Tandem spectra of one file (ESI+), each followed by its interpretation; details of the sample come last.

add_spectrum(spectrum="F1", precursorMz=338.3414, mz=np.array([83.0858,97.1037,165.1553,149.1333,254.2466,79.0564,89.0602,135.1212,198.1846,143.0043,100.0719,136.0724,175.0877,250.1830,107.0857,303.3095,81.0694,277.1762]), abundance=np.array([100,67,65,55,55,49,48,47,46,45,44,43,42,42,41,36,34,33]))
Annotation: Ion formula probably C22H44NO+. Some main peaks are unassigned, so the spectrum may be mixed. RT 6.6 min.

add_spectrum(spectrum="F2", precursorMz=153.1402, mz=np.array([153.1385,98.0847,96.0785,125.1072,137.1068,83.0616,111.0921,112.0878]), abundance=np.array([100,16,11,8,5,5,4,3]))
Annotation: Neutral losses: C3H6 to 111.0921. Fragments with one fitting formula: 125.1072 C7H13N2+, 111.0921 C6H11N2+. RT 6.6 min.

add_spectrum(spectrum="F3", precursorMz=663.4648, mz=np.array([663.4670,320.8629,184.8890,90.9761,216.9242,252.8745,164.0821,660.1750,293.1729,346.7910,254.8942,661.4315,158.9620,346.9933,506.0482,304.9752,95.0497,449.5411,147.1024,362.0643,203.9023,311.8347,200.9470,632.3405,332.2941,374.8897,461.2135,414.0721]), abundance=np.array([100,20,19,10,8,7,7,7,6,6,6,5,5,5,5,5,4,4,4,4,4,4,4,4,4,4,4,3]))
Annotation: Fragments with one fitting formula: 147.1024 C7H15O3+, 95.0497 C6H7O+. RT 6.7 min.

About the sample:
Mass spectrometer: maXis
Study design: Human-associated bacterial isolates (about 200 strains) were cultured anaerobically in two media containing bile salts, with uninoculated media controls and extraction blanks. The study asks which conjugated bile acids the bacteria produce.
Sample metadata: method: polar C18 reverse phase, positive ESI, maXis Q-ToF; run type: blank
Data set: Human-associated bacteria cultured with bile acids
